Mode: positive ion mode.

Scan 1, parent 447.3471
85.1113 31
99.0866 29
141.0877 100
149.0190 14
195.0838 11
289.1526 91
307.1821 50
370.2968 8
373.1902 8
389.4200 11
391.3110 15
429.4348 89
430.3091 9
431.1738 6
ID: Tentative composition C28H47O4+. Much of the strong signal is not assigned to this ion. tR 36.6 min.

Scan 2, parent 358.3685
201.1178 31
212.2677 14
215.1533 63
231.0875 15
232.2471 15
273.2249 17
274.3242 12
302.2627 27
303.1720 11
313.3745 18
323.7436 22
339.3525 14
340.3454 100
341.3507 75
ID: Tentative composition C22H48NO2+. Much of the strong signal is not assigned to this ion. tR 32.1 min.

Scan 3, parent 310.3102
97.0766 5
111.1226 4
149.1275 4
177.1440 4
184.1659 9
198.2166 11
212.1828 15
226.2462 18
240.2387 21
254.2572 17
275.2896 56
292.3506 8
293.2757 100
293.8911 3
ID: The ion is C20H40NO+. This scan alone may not settle the call. Much of the strong signal is not assigned to this ion. tR 32.2 min.

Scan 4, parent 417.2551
249.0678 3
305.1306 26 C17H22O3P+
361.1933 100 C21H30O3P+ loss of C4H8
417.2558 11 precursor
ID: Ion C25H38O3P+, likely [M+H]+ of C25H37O3P; structure open. Class: Benzene and substituted derivatives. Estimated probability 0.88. tR 37.9 min.
Candidates for C25H37O3P [M+H]+, with the chance of each: CC(C)(C)c1ccc(OP(C)(=O)Oc2ccc(C(C)(C)C)cc2C(C)(C)C)cc1 (in silico), p=8% | Cc1ccc(OP(O)Oc2ccc(C(C)(C)C)cc2C(C)(C)C)c(C(C)(C)C)c1, p=5% | Cc1cc(C(C)(C)C)ccc1OP(O)Oc1ccc(C(C)(C)C)cc1C(C)(C)C, p=4% | not listed, p=83%

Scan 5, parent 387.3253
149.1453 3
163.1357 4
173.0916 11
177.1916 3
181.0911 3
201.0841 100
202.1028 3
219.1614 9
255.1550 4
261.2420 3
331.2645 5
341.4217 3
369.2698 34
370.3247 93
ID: Tentative composition C24H44NaO2+. Another ion of the same compound would help confirm this. Much of the strong signal is not assigned to this ion. tR 36.6 min.

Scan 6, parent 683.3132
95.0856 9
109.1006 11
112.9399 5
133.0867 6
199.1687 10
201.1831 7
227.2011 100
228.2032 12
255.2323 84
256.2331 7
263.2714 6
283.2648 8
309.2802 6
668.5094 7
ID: Small ions: 133.0867 C6H13O3+, 109.1006 C8H13+, 95.0856 C7H11+. tR 32.9 min.

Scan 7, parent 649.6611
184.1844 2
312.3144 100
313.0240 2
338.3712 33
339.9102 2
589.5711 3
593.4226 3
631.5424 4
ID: Tentatively N-[1-(icosanoylamino)ethyl]icosanamide, CCCCCCCCCCCCCCCCCCCC(=O)NC(C)NC(=O)CCCCCCCCCCCCCCCCCCC or a related isomer (C42H84N2O2, [M+H]+). This scan alone may not settle the call. Estimated probability 0.67. tR 35.5 min.
Candidates for C42H84N2O2 [M+H]+, with the chance of each: N-[1-(icosanoylamino)ethyl]icosanamide, CCCCCCCCCCCCCCCCCCCC(=O)NC(C)NC(=O)CCCCCCCCCCCCCCCCCCC, p=67% | not listed, p=33%

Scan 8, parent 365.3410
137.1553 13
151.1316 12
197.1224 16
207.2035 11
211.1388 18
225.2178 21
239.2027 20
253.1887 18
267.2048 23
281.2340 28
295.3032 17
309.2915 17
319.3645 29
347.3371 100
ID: The ion is C24H45O2+. This scan alone may not settle the call. Much of the strong signal is not assigned to this ion. tR 35.8 min.

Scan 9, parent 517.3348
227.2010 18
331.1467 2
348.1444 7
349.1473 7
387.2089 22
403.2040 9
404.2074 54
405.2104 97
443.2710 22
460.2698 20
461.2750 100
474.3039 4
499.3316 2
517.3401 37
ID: Tentative composition C31H48O4P+. What was isolated is the M+2 isotope of that ion. tR 32.4 min.

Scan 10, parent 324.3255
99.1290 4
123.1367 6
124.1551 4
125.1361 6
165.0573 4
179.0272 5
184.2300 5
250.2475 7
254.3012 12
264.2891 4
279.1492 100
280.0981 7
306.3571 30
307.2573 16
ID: Tentative composition C21H42NO+. This scan alone may not settle the call. Much of the strong signal is not assigned to this ion. tR 37.2 min.

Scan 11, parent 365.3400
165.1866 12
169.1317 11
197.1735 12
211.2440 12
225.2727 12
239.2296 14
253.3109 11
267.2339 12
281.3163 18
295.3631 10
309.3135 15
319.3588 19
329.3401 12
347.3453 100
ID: The ion is C24H45O2+. This scan alone may not settle the call. Much of the strong signal is not assigned to this ion. tR 33.8 min.

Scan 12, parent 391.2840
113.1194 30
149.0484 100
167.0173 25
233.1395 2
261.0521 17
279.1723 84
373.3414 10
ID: Likely siloxane background ion. Estimated probability 0.95. tR 32.5 min.

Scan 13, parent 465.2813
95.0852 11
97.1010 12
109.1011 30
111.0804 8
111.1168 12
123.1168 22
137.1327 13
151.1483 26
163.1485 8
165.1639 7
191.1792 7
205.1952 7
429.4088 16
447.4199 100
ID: Small ions: 165.1639 C12H21+, 163.1485 C12H19+, 151.1483 C11H19+, 137.1327 C10H17+, 123.1168 C9H15+, 111.1168 C8H15+, 111.0804 C7H11O+, 109.1011 C8H13+, 97.1010 C7H13+, 95.0852 C7H11+. tR 32.6 min.

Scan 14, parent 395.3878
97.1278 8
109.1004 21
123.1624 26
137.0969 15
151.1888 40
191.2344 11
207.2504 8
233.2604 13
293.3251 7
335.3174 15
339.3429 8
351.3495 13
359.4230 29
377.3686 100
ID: The ion is C26H51O2+. This scan alone may not settle the call. Much of the strong signal is not assigned to this ion. tR 31.9 min.

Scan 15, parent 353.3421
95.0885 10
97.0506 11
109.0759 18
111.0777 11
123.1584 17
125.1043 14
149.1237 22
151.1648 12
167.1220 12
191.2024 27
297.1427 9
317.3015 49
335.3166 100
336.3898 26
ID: The ion is C23H45O2+. This scan alone may not settle the call. Much of the strong signal is not assigned to this ion. tR 34.0 min.

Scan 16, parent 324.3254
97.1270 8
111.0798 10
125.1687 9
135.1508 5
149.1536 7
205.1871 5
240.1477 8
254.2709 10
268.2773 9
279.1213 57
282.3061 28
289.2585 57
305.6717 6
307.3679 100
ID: Tentative composition C21H42NO+. This scan alone may not settle the call. Much of the strong signal is not assigned to this ion. tR 34.5 min.

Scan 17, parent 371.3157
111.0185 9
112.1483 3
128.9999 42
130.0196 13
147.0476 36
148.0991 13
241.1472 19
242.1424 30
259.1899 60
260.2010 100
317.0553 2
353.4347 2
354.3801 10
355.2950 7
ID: The ion is C22H43O4+. This scan alone may not settle the call. Much of the strong signal is not assigned to this ion. tR 34.2 min.

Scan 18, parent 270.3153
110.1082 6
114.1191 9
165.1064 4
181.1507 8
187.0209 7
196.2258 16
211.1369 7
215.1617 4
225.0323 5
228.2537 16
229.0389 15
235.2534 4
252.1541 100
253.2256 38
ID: Tentative composition C18H40N+. Much of the strong signal is not assigned to this ion. tR 33.2 min.

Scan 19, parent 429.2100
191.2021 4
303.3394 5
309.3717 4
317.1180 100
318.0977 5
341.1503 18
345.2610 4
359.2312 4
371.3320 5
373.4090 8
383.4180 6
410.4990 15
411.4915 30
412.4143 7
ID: Tentative composition C20H38NaO4S2+. Another ion of the same compound would help confirm this. Much of the strong signal is not assigned to this ion. tR 32.5 min.

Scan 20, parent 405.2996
95.0855 9 C7H11+
97.1008 8 C7H13+
109.1011 15 C8H13+
111.1171 7 C8H15+
121.1014 8 C9H13+
123.1168 16 C9H15+
135.1165 7 C10H15+
137.0963 8 C9H13O+
137.1322 8 C10H17+
149.0235 100 C8H5O3+
292.0818 8
348.1440 35
349.1461 19
387.3603 15
ID: Tentative composition C25H41O4+. This scan alone may not settle the call. Estimated probability 0.79. tR 32.4 min.

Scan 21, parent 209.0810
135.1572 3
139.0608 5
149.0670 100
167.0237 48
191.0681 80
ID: Ion C11H13O4+, likely [M+H]+ of C11H12O4; structure open. Much of the strong signal is not assigned to this ion. tR 34.9 min.

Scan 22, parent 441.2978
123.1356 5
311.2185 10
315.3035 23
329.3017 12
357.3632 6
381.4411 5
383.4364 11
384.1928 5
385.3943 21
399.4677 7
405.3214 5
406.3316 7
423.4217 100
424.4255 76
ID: The ion is C26H42NaO4+. Another ion of the same compound would help confirm this. Much of the strong signal is not assigned to this ion. tR 36.3 min.

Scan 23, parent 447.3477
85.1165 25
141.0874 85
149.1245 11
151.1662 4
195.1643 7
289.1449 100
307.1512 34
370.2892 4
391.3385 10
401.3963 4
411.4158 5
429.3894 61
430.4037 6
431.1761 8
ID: Tentative composition C28H47O4+. This scan alone may not settle the call. Much of the strong signal is not assigned to this ion. tR 37.9 min.

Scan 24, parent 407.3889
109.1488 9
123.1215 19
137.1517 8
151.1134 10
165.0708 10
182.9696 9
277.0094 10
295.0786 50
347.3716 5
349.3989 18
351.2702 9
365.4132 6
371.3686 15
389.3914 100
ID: The ion is C27H51O2+. This scan alone may not settle the call. Much of the strong signal is not assigned to this ion. tR 33.5 min.

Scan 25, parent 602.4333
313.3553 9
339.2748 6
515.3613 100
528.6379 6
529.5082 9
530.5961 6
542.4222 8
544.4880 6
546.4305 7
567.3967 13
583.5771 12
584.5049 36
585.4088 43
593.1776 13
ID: Neutral losses: NH3 to 585.4088, H2O + NH3 to 567.3967. tR 32.3 min.

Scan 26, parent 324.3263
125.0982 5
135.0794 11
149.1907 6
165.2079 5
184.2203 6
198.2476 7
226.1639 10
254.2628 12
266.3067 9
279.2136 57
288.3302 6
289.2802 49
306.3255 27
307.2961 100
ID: The ion is C21H42NO+. This scan alone may not settle the call. Much of the strong signal is not assigned to this ion. tR 33.5 min.

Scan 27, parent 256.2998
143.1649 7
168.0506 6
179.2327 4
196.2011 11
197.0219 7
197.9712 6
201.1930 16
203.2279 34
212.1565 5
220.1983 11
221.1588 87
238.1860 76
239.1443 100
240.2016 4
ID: Tentative composition C17H38N+. Much of the strong signal is not assigned to this ion. tR 33.9 min.

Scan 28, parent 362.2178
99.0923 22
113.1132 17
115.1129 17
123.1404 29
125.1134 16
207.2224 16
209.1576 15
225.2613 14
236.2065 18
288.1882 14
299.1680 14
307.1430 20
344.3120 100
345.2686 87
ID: Tentative composition C17H32NO7+. This scan alone may not settle the call. Much of the strong signal is not assigned to this ion. tR 33.8 min.

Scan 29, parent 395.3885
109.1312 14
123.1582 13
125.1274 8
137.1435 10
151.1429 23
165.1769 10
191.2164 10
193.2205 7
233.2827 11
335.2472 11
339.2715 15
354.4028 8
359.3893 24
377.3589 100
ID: The ion is C26H51O2+. This scan alone may not settle the call. Much of the strong signal is not assigned to this ion. tR 33.4 min.

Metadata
Organism: Homo sapiens
MS platform: LTQ Orbitrap Velos
Study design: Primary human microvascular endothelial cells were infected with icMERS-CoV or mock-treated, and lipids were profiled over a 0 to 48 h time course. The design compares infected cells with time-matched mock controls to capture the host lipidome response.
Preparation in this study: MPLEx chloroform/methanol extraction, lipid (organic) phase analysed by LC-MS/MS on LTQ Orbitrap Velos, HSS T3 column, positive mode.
Run details: method: lipidomics, positive mode, HSS T3 column, LTQ Orbitrap Velos; treatment: mock infection; extract: MPLEx chloroform phase (lipids); material: primary human microvascular endothelial cells; time: 0 h
Study: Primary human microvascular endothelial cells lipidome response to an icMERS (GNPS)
